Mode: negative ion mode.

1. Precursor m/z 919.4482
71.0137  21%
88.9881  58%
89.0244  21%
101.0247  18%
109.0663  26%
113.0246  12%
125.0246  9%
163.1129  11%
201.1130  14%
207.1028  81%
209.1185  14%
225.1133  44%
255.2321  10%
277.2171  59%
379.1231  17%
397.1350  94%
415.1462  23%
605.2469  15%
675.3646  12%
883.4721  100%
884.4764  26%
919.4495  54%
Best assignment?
Losses from the precursor: HCl to 883.4721. Low-mass fragments fit 163.1129 C11H15O-, 125.0246 C6H5O3-, 113.0246 C5H5O3-, 109.0663 C7H9O-, 101.0247 C4H5O3-, 89.0244 C3H5O3-, 71.0137 C3H3O2-. Possible markers: 89.0244 (lactate). No confident formula. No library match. Collision energy 27.5.

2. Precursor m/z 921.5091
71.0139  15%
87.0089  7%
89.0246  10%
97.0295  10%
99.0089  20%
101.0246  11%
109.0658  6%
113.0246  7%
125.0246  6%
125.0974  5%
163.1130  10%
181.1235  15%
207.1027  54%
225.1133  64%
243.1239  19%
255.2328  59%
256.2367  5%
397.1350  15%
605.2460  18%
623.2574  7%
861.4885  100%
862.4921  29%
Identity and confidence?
Best ion formula, uncertain: C45H77O19-. Collision energy 27.5.
Peak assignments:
71.0139 C3H3O2-
87.0089 C3H3O3-
89.0246 C3H5O3-
97.0295 C5H5O2-
99.0089 C4H3O3-
101.0246 C4H5O3-
109.0658 C7H9O-
113.0246 C5H5O3-
125.0246 C6H5O3-
125.0974 C8H13O-
163.1130 C11H15O-
181.1235 C11H17O2-
207.1027 C12H15O3-
225.1133 C12H17O4-
243.1239 C12H19O5-
255.2328 C16H31O2-
397.1350 C15H25O12-
605.2460 C27H41O15-
623.2574 C27H43O16-
861.4885 C43H73O17- loss of C2H4O2

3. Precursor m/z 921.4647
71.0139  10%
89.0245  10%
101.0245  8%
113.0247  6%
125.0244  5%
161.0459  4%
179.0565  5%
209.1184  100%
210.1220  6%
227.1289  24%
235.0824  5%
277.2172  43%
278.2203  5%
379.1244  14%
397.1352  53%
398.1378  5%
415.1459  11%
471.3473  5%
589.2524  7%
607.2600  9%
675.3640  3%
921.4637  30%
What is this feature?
Low-mass fragments fit 113.0247 C5H5O3-, 101.0245 C4H5O3-, 89.0245 C3H5O3-, 71.0139 C3H3O2-. No confident formula. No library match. Collision energy 27.5.

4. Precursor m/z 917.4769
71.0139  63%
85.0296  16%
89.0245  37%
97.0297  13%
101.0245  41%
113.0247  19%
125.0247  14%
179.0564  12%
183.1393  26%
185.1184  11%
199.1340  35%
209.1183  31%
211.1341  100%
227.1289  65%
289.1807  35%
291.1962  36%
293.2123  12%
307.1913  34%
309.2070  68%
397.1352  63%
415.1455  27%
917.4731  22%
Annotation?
Low-mass fragments fit 125.0247 C6H5O3-, 113.0247 C5H5O3-, 101.0245 C4H5O3-, 97.0297 C5H5O2-, 89.0245 C3H5O3-, 85.0296 C4H5O2-, 71.0139 C3H3O2-. Possible markers: 113.0247 (hexuronic acid or hexose fragment), 89.0245 (lactate). No confident formula. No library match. Collision energy 27.5.

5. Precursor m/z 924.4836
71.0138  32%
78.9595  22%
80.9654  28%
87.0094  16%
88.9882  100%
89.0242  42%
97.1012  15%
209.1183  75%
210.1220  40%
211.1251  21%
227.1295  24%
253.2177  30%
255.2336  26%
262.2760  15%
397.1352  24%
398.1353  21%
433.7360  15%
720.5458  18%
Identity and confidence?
Low-mass fragments fit 89.0242 C3H5O3-, 87.0094 C3H3O3-, 71.0138 C3H3O2-. Possible markers: 89.0242 (lactate). No confident formula. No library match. Collision energy 27.5.

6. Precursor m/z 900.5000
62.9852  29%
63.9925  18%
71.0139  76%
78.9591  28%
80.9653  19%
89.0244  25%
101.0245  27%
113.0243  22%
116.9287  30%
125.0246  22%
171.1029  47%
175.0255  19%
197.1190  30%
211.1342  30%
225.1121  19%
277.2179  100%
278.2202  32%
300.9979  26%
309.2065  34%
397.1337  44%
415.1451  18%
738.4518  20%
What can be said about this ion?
Low-mass fragments fit 171.1029 C9H15O3-, 125.0246 C6H5O3-, 113.0243 C5H5O3-, 101.0245 C4H5O3-, 89.0244 C3H5O3-, 71.0139 C3H3O2-. Possible markers: 113.0243 (hexuronic acid or hexose fragment), 89.0244 (lactate). No confident formula. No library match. Collision energy 27.5.

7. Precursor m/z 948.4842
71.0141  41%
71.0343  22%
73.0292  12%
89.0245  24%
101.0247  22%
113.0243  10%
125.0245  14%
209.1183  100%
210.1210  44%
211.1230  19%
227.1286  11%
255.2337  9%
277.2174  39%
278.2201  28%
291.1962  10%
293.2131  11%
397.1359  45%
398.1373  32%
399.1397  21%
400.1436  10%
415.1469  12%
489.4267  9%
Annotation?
Low-mass fragments fit 125.0245 C6H5O3-, 113.0243 C5H5O3-, 101.0247 C4H5O3-, 89.0245 C3H5O3-, 73.0292 C3H5O2-, 71.0141 C3H3O2-. Possible markers: 89.0245 (lactate). No confident formula. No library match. Collision energy 27.5.

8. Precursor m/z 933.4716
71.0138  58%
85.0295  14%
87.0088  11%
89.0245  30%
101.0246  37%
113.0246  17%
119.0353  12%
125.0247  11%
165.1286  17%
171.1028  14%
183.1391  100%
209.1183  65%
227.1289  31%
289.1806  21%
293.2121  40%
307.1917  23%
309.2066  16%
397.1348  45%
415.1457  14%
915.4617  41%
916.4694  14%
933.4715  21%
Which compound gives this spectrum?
Best ion formula, uncertain: C45H73O20-. Collision energy 27.5.
Peak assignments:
71.0138 C3H3O2-
85.0295 C4H5O2-
87.0088 C3H3O3-
89.0245 C3H5O3-
101.0246 C4H5O3-
113.0246 C5H5O3-
119.0353 C4H7O4-
125.0247 C6H5O3-
165.1286 C11H17O-
171.1028 C9H15O3-
183.1391 C11H19O2-
209.1183 C12H17O3-
227.1289 C12H19O4-
289.1806 C18H25O3-
293.2121 C18H29O3-
307.1917 C18H27O4-
309.2066 C18H29O4-
397.1348 C15H25O12-
415.1457 C15H27O13-
915.4617 C45H71O19- loss of H2O
916.4694 C45H72O19-•
933.4715 C45H73O20- precursor

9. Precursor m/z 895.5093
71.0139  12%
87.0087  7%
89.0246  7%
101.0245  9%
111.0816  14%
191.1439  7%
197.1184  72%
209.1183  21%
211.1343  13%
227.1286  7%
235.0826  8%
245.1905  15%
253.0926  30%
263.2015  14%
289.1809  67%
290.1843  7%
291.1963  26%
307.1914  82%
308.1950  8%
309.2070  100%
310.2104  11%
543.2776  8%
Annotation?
Low-mass fragments fit 111.0816 C7H11O-, 101.0245 C4H5O3-, 89.0246 C3H5O3-, 87.0087 C3H3O3-, 71.0139 C3H3O2-. No confident formula. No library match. Collision energy 27.5.

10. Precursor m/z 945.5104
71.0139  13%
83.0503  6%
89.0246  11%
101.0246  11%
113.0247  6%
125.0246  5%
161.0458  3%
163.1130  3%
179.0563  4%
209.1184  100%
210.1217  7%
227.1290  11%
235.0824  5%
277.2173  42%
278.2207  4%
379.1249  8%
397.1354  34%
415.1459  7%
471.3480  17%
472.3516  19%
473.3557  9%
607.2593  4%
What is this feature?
Low-mass fragments fit 113.0247 C5H5O3-, 101.0246 C4H5O3-, 89.0246 C3H5O3-, 83.0503 C5H7O-, 71.0139 C3H3O2-. No confident formula. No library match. Collision energy 27.5.

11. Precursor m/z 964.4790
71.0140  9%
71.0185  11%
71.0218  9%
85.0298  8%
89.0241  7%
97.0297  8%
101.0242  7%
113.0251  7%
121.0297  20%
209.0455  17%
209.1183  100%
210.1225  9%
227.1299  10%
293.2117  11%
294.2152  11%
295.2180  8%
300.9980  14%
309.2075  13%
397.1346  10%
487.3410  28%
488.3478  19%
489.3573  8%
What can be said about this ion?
Low-mass fragments fit 113.0251 C5H5O3-, 101.0242 C4H5O3-, 97.0297 C5H5O2-, 89.0241 C3H5O3-, 85.0298 C4H5O2-, 71.0140 C3H3O2-. No confident formula. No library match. Collision energy 27.5.

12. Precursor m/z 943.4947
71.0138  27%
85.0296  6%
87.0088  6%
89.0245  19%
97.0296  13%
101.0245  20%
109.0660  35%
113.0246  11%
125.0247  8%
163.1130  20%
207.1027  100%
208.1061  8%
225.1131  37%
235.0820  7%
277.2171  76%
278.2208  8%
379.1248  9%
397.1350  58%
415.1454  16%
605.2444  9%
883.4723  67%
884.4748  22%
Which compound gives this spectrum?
Low-mass fragments fit 163.1130 C11H15O-, 125.0247 C6H5O3-, 113.0246 C5H5O3-, 109.0660 C7H9O-, 101.0245 C4H5O3-, 97.0296 C5H5O2-, 89.0245 C3H5O3-, 87.0088 C3H3O3-, 85.0296 C4H5O2-, 71.0138 C3H3O2-. Possible markers: 89.0245 (lactate). No confident formula. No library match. Collision energy 27.5.

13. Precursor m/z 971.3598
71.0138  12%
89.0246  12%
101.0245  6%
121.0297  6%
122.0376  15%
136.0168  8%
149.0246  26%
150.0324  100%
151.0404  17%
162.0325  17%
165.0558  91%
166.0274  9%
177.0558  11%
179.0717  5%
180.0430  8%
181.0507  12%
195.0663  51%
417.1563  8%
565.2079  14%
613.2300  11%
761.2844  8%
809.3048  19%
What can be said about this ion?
Low-mass fragments fit 101.0245 C4H5O3-, 89.0246 C3H5O3-, 71.0138 C3H3O2-. No confident formula. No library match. Collision energy 27.5.

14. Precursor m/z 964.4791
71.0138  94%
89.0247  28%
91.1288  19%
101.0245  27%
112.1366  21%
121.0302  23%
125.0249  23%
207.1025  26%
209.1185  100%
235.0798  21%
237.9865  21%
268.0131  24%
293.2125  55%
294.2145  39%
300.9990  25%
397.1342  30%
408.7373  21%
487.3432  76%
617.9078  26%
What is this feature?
Low-mass fragments fit 125.0249 C6H5O3-, 101.0245 C4H5O3-, 89.0247 C3H5O3-, 71.0138 C3H3O2-. Possible markers: 89.0247 (lactate). No confident formula. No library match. Collision energy 27.5.

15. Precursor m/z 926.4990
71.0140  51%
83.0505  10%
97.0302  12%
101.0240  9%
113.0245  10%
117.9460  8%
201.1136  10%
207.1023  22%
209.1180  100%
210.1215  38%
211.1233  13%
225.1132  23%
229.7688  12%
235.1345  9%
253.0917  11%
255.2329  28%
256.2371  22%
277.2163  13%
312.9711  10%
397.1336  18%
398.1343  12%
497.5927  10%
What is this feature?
Low-mass fragments fit 113.0245 C5H5O3-, 101.0240 C4H5O3-, 83.0505 C5H7O-, 71.0140 C3H3O2-. No confident formula. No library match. Collision energy 27.5.

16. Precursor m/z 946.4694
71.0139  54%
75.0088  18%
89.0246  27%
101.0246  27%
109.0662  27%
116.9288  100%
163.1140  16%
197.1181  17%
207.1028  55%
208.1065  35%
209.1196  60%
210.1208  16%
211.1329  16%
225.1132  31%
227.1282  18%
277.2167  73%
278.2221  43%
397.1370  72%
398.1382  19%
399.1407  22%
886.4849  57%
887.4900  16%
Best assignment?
Low-mass fragments fit 109.0662 C7H9O-, 101.0246 C4H5O3-, 89.0246 C3H5O3-, 75.0088 C2H3O3-, 71.0139 C3H3O2-. Possible markers: 89.0246 (lactate). No confident formula. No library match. Collision energy 27.5.

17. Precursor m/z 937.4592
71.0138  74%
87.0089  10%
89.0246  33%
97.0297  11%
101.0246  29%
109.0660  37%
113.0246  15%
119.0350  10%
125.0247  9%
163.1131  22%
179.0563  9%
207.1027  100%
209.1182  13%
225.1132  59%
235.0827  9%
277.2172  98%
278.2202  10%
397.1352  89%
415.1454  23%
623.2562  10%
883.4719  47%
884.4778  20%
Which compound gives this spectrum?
Low-mass fragments fit 163.1131 C11H15O-, 125.0247 C6H5O3-, 119.0350 C4H7O4-, 113.0246 C5H5O3-, 109.0660 C7H9O-, 101.0246 C4H5O3-, 97.0297 C5H5O2-, 89.0246 C3H5O3-, 87.0089 C3H3O3-, 71.0138 C3H3O2-. Possible markers: 89.0246 (lactate). No confident formula. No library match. Collision energy 27.5.

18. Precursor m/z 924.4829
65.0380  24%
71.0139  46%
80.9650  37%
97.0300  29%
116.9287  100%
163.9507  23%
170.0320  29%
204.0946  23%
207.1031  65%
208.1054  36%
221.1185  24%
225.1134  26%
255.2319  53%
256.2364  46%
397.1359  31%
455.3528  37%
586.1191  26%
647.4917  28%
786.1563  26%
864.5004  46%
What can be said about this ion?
Low-mass fragments fit 97.0300 C5H5O2-, 71.0139 C3H3O2-. No confident formula. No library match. Collision energy 27.5.

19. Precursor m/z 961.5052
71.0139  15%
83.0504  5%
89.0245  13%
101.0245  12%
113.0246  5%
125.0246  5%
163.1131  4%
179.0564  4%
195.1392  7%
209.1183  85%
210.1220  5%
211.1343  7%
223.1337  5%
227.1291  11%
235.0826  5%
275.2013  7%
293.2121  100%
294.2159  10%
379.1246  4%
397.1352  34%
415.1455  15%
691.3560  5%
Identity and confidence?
Low-mass fragments fit 125.0246 C6H5O3-, 113.0246 C5H5O3-, 101.0245 C4H5O3-, 89.0245 C3H5O3-, 83.0504 C5H7O-, 71.0139 C3H3O2-. No confident formula. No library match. Collision energy 27.5.

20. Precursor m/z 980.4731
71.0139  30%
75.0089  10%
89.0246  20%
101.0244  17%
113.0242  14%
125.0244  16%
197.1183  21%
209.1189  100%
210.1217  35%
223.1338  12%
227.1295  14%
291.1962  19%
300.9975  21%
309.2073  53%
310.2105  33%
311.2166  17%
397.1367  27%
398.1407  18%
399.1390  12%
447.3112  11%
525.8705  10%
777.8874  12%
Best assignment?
Low-mass fragments fit 125.0244 C6H5O3-, 113.0242 C5H5O3-, 101.0244 C4H5O3-, 89.0246 C3H5O3-, 75.0089 C2H3O3-, 71.0139 C3H3O2-. Possible markers: 89.0246 (lactate). No confident formula. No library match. Collision energy 27.5.

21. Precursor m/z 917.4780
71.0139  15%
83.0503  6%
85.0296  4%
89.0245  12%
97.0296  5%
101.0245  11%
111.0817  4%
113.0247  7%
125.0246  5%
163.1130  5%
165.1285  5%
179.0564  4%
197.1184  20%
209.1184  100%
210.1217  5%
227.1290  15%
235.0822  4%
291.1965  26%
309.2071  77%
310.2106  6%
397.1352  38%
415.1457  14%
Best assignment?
Low-mass fragments fit 165.1285 C11H17O-, 163.1130 C11H15O-, 113.0247 C5H5O3-, 101.0245 C4H5O3-, 97.0296 C5H5O2-, 89.0245 C3H5O3-, 83.0503 C5H7O-, 71.0139 C3H3O2-. No confident formula. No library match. Collision energy 27.5.

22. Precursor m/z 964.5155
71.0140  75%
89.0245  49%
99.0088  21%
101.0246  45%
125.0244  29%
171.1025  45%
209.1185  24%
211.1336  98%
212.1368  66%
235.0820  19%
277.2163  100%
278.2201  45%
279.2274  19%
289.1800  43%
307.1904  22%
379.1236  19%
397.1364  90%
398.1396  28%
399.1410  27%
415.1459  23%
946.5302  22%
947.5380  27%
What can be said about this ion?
Low-mass fragments fit 171.1025 C9H15O3-, 125.0244 C6H5O3-, 101.0246 C4H5O3-, 99.0088 C4H3O3-, 89.0245 C3H5O3-, 71.0140 C3H3O2-. Possible markers: 89.0245 (lactate). No confident formula. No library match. Collision energy 27.5.

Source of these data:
Species named by the depositors: Quercus aliena var. acutiserrata
Instrument: Q Exactive
Title: Reference metabolome of Quercus aliena var. acutiserrata, several tissues, redundant spectra removed
